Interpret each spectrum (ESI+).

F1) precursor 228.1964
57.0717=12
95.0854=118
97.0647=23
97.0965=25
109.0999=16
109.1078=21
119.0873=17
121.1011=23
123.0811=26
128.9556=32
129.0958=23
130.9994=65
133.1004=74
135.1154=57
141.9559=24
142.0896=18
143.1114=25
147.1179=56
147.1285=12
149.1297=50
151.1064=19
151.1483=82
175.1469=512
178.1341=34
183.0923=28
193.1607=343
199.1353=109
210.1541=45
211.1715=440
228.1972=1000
The ion is C13H26NO2+. A better scan would help confirm this. (p = 0.98). Retention 24.6 min.
Peaks:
m/z 228.1972 precursor
m/z 211.1715 C13H23O2+
m/z 193.1607 C13H21O+
m/z 151.1483 C11H19+
m/z 147.1179 C11H15+
m/z 123.0811 C8H11O+
m/z 121.1011 C9H13+
m/z 97.0647 C6H9O+
m/z 95.0854 C7H11+

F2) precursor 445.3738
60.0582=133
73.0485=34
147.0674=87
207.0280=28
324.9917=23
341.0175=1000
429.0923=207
Likely siloxane background ion. (p = 0.95). Retention 24.7 min.

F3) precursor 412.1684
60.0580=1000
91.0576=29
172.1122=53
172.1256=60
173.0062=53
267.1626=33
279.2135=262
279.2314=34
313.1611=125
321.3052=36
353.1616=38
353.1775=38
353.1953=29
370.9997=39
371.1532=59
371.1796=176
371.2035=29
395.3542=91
Tentative formulas, best first: C23H27NO4P+, score 0.55. If C23H27NO4P+: peaks explained: 313.1611 C23H21O+, 279.2135 C21H27+, 172.1122 C12H14N+. Retention 24.8 min.

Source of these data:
Acquired on: TripleTOF 5600
Preparation in this study: Cell-free supernatant lyophilized, extracted with cold acetone, resuspended in water:acetonitrile 95:5. Phenyl-Hexyl nanoLC, TripleTOF 5600+ ESI positive, data-dependent acquisition.
Sample metadata: method: TripleTOF 5600+ positive, Phenyl-Hexyl nanoLC; treatment: 5.13 M NaCl; material: culture medium; run type: medium control
Dataset: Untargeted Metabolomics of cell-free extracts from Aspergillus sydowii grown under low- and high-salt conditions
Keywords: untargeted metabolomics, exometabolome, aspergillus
